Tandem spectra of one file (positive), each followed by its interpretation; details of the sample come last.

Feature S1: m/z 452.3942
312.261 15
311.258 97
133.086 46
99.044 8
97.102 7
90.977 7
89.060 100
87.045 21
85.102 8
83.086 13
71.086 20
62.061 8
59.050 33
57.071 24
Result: Ion C24H54NO6+, likely [M+NH4]+ of C24H50O6; structure open. Estimated probability 0.83. It comes off at 1828 s.
Peak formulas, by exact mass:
  57.071 C4H9+
  59.050 C3H7O+
  71.086 C5H11+
  83.086 C6H11+
  85.102 C6H13+
  87.045 C4H7O2+
  97.102 C7H13+
  99.044 C5H7O2+
Possible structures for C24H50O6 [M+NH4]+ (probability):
  CCCCCCCCCCCCCCOCCOCCOCCOCCOCCO, p=43%
  other, p=57%

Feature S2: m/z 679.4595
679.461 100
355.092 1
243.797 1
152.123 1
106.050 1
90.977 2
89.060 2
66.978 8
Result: Composition C33H68NaO12+; not identified further. Another ion of the same compound would help confirm this. It comes off at 1825 s.

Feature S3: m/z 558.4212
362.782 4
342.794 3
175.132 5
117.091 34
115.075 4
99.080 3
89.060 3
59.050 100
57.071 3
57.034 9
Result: Tentatively PPG (9), CC(O)COC(C)COC(C)COC(C)COC(C)COC(C)COC(C)COC(C)COC(C)CO (C27H56O10, [M+NH4]+). Likely class: Organooxygen compounds. Estimated probability 0.59. It comes off at 1826 s.
Peak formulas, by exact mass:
  57.034 C3H5O+
  59.050 C3H7O+
  117.091 C6H13O2+
  175.132 C9H19O3+
Possible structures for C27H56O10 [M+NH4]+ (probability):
  PPG (9), CC(O)COC(C)COC(C)COC(C)COC(C)COC(C)COC(C)COC(C)COC(C)CO, p=59%
  other, p=41%

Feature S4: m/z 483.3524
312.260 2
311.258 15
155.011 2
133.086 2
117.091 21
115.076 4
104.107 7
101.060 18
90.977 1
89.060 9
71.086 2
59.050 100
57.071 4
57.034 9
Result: [M+H]+ of C24H50O9; probably PPG (8), CC(O)COC(C)COC(C)COC(C)COC(C)COC(C)COC(C)COC(C)CO or a near isomer. Likely class: Organooxygen compounds. Estimated probability 0.81. It comes off at 1850 s.
Peak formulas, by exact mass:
  57.034 C3H5O+
  59.050 C3H7O+
  89.060 C4H9O2+
  101.060 C5H9O2+
  115.076 C6H11O2+
  117.091 C6H13O2+
Possible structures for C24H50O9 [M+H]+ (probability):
  PPG (8), CC(O)COC(C)COC(C)COC(C)COC(C)COC(C)COC(C)COC(C)CO, p=21%
  CC(O)COC(C)COC(C)COC(C)COCC(C)OCC(C)OCC(C)OCC(C)O, p=13%
  other, p=66%

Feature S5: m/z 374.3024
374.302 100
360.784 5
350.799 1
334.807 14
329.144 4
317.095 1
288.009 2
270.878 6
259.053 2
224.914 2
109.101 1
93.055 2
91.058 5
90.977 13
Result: Low-mass fragments fit 109.101 C8H13+, 93.055 C3H9O3+. Formula: undetermined. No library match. It comes off at 1829 s.

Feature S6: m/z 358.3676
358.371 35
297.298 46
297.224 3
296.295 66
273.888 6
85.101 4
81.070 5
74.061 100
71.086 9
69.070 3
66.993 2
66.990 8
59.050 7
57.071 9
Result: Ion C22H48NO2+, likely [M+H]+ of C22H47NO2; structure open. Estimated probability 0.74. It comes off at 1830 s.
Peak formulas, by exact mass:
  57.071 C4H9+
  59.050 C3H7O+
  71.086 C5H11+
  74.061 C3H8NO+
  81.070 C6H9+
  85.101 C6H13+
  296.295 C19H38NO+ (loss of C3H10O)
  358.371 C22H48NO2+ precursor

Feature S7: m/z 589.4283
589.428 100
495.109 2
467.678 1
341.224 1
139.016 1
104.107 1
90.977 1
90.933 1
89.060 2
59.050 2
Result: Best ion formula, uncertain: C30H62NaO9+. Another ion of the same compound would help confirm this. It comes off at 1848 s.

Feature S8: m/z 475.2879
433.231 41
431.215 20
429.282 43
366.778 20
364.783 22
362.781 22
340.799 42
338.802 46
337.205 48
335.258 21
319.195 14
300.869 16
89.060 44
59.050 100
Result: Low-mass fragments fit 89.060 C4H9O2+. Formula: undetermined. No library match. It comes off at 1832 s.

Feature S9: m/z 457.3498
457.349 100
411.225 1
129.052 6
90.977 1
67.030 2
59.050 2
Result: Tentatively CCCCCCCCCCCCCCOCCOCCOCCOCCOCCO or a related isomer (C24H50O6, [M+Na]+). Another ion of the same compound would help confirm this. Estimated probability 0.51. It comes off at 1831 s.
Peak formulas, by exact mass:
  59.050 C3H7O+
  129.052 C4H10NaO3+
  457.349 C24H50NaO6+ precursor

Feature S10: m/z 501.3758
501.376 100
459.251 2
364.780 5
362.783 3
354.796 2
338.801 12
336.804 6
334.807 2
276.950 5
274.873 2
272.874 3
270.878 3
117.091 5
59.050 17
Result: Best ion formula, uncertain: C26H54NaO7+. Another ion of the same compound would help confirm this. It comes off at 1830 s.

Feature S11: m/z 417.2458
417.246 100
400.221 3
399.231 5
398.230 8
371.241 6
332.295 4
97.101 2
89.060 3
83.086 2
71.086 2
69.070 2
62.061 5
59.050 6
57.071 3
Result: Mass differences fit NH3 to 400.221, CH2O2 to 371.241. Low-mass fragments fit 97.101 C7H13+, 89.060 C4H9O2+, 83.086 C6H11+, 71.086 C5H11+, 69.070 C5H9+, 62.061 C2H8NO+, 57.071 C4H9+. Formula: undetermined. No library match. It comes off at 1836 s.

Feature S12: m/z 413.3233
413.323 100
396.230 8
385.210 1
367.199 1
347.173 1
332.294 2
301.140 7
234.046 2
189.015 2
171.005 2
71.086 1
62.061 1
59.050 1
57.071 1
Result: Low-mass fragments fit 71.086 C5H11+, 62.061 C2H8NO+, 59.050 C3H7O+, 57.071 C4H9+. Formula: undetermined. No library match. It comes off at 1838 s.

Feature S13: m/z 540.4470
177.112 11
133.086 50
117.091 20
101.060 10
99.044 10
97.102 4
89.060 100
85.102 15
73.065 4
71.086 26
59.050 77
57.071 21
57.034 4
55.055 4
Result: Tentatively CCCCCCCCCCCCCCOCCOCCOCCOCCOCCOCCOCCO or a related isomer (C28H58O8, [M+NH4]+). Likely class: Organooxygen compounds. Estimated probability 0.52. It comes off at 1822 s.
Peak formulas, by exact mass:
  57.034 C3H5O+
  57.071 C4H9+
  59.050 C3H7O+
  71.086 C5H11+
  73.065 C4H9O+
  85.102 C6H13+
  99.044 C5H7O2+
  101.060 C5H9O2+
  117.091 C6H13O2+
Possible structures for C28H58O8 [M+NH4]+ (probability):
  CCCCCCCCCCCCCCOCCOCCOCCOCCOCCOCCOCCO, p=29%
  CCCCCCCCCCCCOCC(C)OCC(C)OCCOCCOCCOCCOCCO, p=17%
  CCCCCCCCCCCCCOCC(C)OCCOCCOCCOCCOCCOCCO, p=10%
  other, p=44%

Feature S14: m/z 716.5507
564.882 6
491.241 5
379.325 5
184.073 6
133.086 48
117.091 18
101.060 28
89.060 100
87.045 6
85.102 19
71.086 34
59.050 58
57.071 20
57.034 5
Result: Tentatively CCCCCCCCCCCCCCOCCOCCOCCOCCOCCOCCOCCOCCOCCOCCOCCO or a related isomer (C36H74O12, [M+NH4]+). Likely class: Organooxygen compounds. Estimated probability 0.53. It comes off at 1837 s.
Peak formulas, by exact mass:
  57.034 C3H5O+
  57.071 C4H9+
  59.050 C3H7O+
  71.086 C5H11+
  85.102 C6H13+
  87.045 C4H7O2+
  89.060 C4H9O2+
  101.060 C5H9O2+
  117.091 C6H13O2+
  133.086 C6H13O3+
Possible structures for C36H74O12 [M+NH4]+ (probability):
  CCCCCCCCCCCCCCOCCOCCOCCOCCOCCOCCOCCOCCOCCOCCOCCO, p=53%
  other, p=47%

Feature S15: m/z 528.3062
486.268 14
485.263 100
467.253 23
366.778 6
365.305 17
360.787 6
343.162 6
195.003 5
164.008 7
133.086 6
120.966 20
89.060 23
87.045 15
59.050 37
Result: Composition C25H48NNaO7P+; not identified further. It comes off at 1850 s.

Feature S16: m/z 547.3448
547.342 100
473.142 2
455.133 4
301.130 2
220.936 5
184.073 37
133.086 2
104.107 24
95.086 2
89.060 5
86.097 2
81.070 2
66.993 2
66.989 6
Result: Low-mass fragments fit 104.107 C5H14NO+, 95.086 C7H11+, 89.060 C4H9O2+, 86.097 C5H12N+, 81.070 C6H9+. Formula: undetermined. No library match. It comes off at 1843 s.

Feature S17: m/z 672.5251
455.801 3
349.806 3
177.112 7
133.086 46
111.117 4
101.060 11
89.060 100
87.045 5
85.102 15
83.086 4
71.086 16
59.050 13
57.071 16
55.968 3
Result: Tentatively CCCCCCCCCCCCCCOCCOCCOCCOCCOCCOCCOCCOCCOCCOCCO or a related isomer (C34H70O11, [M+NH4]+). Likely class: Organooxygen compounds. Estimated probability 0.58. It comes off at 1840 s.
Peak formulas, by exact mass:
  57.071 C4H9+
  59.050 C3H7O+
  71.086 C5H11+
  83.086 C6H11+
  85.102 C6H13+
  87.045 C4H7O2+
  89.060 C4H9O2+
  101.060 C5H9O2+
  133.086 C6H13O3+
  177.112 C8H17O4+
Possible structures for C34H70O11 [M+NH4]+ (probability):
  CCCCCCCCCCCCCCOCCOCCOCCOCCOCCOCCOCCOCCOCCOCCO, p=58%
  other, p=42%

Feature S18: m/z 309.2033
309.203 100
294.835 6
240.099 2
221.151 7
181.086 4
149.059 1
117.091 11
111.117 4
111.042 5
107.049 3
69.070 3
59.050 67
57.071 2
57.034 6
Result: Tentatively 2,2,4-Trimethyl-1,3-pentadienol diisobutyrate, CC(C)C(=O)OCC(C)(C)C(OC(=O)C(C)C)C(C)C (C16H30O4, [M+Na]+). Estimated probability 0.52. It comes off at 1846 s.
Peak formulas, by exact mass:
  57.034 C3H5O+
  59.050 C3H7O+
  69.070 C5H9+
  111.042 C4H8NaO2+ (loss of C12H22O2)
  111.117 C8H15+ (loss of C8H15NaO4)
  117.091 C6H13O2+ (loss of C10H17NaO2)
  221.151 C12H22NaO2+ (loss of C4H8O2)
  309.203 C16H30NaO4+ precursor
Possible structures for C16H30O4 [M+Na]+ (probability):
  2,2,4-Trimethyl-1,3-pentadienol diisobutyrate, CC(C)C(=O)OCC(C)(C)C(OC(=O)C(C)C)C(C)C, p=52%
  other, p=48%

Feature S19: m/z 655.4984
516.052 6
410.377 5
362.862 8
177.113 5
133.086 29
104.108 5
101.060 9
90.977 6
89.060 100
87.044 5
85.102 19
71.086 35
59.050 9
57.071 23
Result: Tentatively CCCCCCCCCCCCCCOCCOCCOCCOCCOCCOCCOCCOCCOCCOCCO or a related isomer (C34H70O11, [M+H]+). Likely class: Organooxygen compounds. Estimated probability 0.65. It comes off at 1839 s.
Peak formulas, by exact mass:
  57.071 C4H9+
  59.050 C3H7O+
  71.086 C5H11+
  85.102 C6H13+
  87.044 C4H7O2+
  89.060 C4H9O2+
  101.060 C5H9O2+
  133.086 C6H13O3+
  177.113 C8H17O4+
Possible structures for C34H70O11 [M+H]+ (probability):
  CCCCCCCCCCCCCCOCCOCCOCCOCCOCCOCCOCCOCCOCCOCCO, p=65%
  other, p=35%

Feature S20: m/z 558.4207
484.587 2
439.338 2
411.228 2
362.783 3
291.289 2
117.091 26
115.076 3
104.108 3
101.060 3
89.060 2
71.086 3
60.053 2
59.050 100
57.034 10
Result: Tentatively PPG (9), CC(O)COC(C)COC(C)COC(C)COC(C)COC(C)COC(C)COC(C)COC(C)CO (C27H56O10, [M+NH4]+). Likely class: Organooxygen compounds. Estimated probability 0.57. It comes off at 1848 s.
Peak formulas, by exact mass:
  57.034 C3H5O+
  59.050 C3H7O+
  117.091 C6H13O2+
Possible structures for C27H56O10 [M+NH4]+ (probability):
  PPG (9), CC(O)COC(C)COC(C)COC(C)COC(C)COC(C)COC(C)COC(C)COC(C)CO, p=57%
  other, p=43%

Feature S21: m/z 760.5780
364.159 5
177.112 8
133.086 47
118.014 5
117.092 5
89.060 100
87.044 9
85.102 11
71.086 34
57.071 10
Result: Tentatively CCCCCCCCCCCCCCOCCOCCOCCOCCOCCOCCOCCOCCOCCOCCOCCOCCO or a related isomer (C38H78O13, [M+NH4]+). Likely class: Organooxygen compounds. Estimated probability 0.52. It comes off at 1849 s.
Peak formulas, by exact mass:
  57.071 C4H9+
  71.086 C5H11+
  85.102 C6H13+
  87.044 C4H7O2+
  89.060 C4H9O2+
  117.092 C6H13O2+
  133.086 C6H13O3+
  177.112 C8H17O4+
Possible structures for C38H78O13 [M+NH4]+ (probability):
  CCCCCCCCCCCCCCOCCOCCOCCOCCOCCOCCOCCOCCOCCOCCOCCOCCO, p=52%
  other, p=48%

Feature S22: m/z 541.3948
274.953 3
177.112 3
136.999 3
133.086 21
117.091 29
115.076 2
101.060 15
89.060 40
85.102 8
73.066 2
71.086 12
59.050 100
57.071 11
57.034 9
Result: [M+H]+ of C27H56O10; probably PPG (9), CC(O)COC(C)COC(C)COC(C)COC(C)COC(C)COC(C)COC(C)COC(C)CO or a near isomer. Likely class: Organooxygen compounds. Estimated probability 0.77. It comes off at 1829 s.
Peak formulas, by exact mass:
  57.034 C3H5O+
  57.071 C4H9+
  59.050 C3H7O+
  71.086 C5H11+
  85.102 C6H13+
  89.060 C4H9O2+
  101.060 C5H9O2+
  117.091 C6H13O2+
  133.086 C6H13O3+
Possible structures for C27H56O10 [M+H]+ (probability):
  PPG (9), CC(O)COC(C)COC(C)COC(C)COC(C)COC(C)COC(C)COC(C)COC(C)CO, p=49%
  other, p=51%

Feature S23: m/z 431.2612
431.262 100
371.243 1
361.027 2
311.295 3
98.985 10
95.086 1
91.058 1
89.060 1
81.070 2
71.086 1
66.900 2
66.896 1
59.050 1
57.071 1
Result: Ion C20H40NaO8+, likely [M+Na]+ of C20H40O8; structure open. Another ion of the same compound would help confirm this. Estimated probability 0.89. It comes off at 1842 s.
Peak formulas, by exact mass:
  57.071 C4H9+
  59.050 C3H7O+
  71.086 C5H11+
  81.070 C6H9+
  89.060 C4H9O2+
  95.086 C7H11+
  371.243 C20H35O6+ (loss of H5NaO2)
  431.262 C20H40NaO8+ precursor

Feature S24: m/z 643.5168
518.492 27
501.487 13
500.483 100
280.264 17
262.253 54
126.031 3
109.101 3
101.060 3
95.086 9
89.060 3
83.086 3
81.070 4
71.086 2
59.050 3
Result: Tentatively CCCCCCCCCC=CCCC=CC(O)C(COP(=O)(O)CCN)NC(=O)CCCCCCCCCCCCCCC or a related isomer (C36H71N2O5P, [M+H]+). Likely class: Sphingolipids. Estimated probability 0.52. It comes off at 1850 s.
Peak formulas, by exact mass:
  95.086 C7H11+
  262.253 C18H32N+
  280.264 C18H34NO+
  500.483 C34H62NO+ (loss of C2H10NO4P)
Possible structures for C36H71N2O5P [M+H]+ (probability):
  CCCCCCCCCC=CCCC=CC(O)C(COP(=O)(O)CCN)NC(=O)CCCCCCCCCCCCCCC, p=38%
  other, p=62%

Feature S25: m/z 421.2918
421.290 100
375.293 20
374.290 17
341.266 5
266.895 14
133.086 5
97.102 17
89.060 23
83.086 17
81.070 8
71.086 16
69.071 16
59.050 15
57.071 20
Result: Low-mass fragments fit 133.086 C6H13O3+, 97.102 C7H13+, 89.060 C4H9O2+, 83.086 C6H11+, 81.070 C6H9+, 71.086 C5H11+, 69.071 C5H9+. Formula: undetermined. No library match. It comes off at 1839 s.

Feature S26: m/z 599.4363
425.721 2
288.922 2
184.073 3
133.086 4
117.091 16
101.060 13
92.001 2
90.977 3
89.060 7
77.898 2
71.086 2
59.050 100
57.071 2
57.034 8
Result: Tentatively CC(O)COC(C)COC(C)COC(C)COC(C)COCC(C)OCC(C)OCC(C)OCC(C)OCC(C)O or a related isomer (C30H62O11, [M+H]+). Likely class: Organooxygen compounds. Estimated probability 0.52. It comes off at 1832 s.
Peak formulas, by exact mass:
  57.034 C3H5O+
  59.050 C3H7O+
  89.060 C4H9O2+
  101.060 C5H9O2+
  117.091 C6H13O2+
Possible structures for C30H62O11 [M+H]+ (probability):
  PPG (10), CC(O)COC(C)COC(C)COC(C)COC(C)COC(C)COC(C)COC(C)COC(C)COC(C)CO, p=30%
  CC(O)COC(C)COC(C)COC(C)COC(C)COCC(C)OCC(C)OCC(C)OCC(C)OCC(C)O, p=13%
  other, p=57%

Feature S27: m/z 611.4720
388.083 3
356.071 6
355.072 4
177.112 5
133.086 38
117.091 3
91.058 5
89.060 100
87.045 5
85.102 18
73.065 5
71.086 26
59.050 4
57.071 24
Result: Tentatively CCCCCCCCCCCCCCOCCOCCOCCOCCOCCOCCOCCOCCOCCO or a related isomer (C32H66O10, [M+H]+). Likely class: Organooxygen compounds. Estimated probability 0.55. It comes off at 1829 s.
Peak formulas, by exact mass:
  57.071 C4H9+
  59.050 C3H7O+
  71.086 C5H11+
  73.065 C4H9O+
  85.102 C6H13+
  87.045 C4H7O2+
  89.060 C4H9O2+
  133.086 C6H13O3+
  177.112 C8H17O4+
Possible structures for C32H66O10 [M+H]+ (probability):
  CCCCCCCCCCCCCCOCCOCCOCCOCCOCCOCCOCCOCCOCCO, p=55%
  other, p=45%

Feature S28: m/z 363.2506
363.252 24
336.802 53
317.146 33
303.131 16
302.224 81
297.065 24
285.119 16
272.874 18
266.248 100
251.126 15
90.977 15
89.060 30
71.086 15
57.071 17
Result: Ion C20H36NaO4+, likely [M+Na]+ of C20H36O4; structure open. It comes off at 1841 s.

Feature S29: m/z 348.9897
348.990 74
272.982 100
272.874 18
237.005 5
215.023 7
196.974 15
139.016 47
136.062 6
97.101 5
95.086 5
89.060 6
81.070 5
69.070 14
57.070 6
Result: [M+Na]+ of C9H18Cl3O4P; probably Tris(1-chloro-2-propyl)phosphate, CC(CCl)OP(=O)(OC(C)CCl)OC(C)CCl or a near isomer. Likely class: Organic phosphoric acids and derivatives. Estimated probability 0.79. It comes off at 1828 s.
Peak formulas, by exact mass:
  57.070 C4H9+
  69.070 C5H9+
  81.070 C6H9+
  95.086 C7H11+
  97.101 C7H13+
  272.982 C6H13Cl2NaO4P+ (loss of C3H5Cl)
  348.990 C9H18Cl3NaO4P+ precursor
Possible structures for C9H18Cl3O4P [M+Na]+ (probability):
  Tris(1-chloro-2-propyl)phosphate, CC(CCl)OP(=O)(OC(C)CCl)OC(C)CCl, p=46%
  Tris(3-chloropropyl) phosphate, O=P(OCCCCl)(OCCCCl)OCCCCl, p=9%
  Tris(2-chloropropyl) phosphate, CC(Cl)COP(=O)(OCC(C)Cl)OCC(C)Cl, p=6%
  bis(1-chloropropan-2-yl) 2-chloropropyl phosphate, CC(Cl)COP(=O)(OC(C)CCl)OC(C)CCl, p=5%
  other, p=34%

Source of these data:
Organism: Bathymodiolus gladius
Acquired on: Q Exactive
Preparation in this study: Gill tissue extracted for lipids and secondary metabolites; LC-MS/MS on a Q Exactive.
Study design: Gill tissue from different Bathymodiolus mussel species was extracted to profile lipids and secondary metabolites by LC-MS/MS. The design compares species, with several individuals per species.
Material: gill tissue
Dataset: Bathymodiolus comp
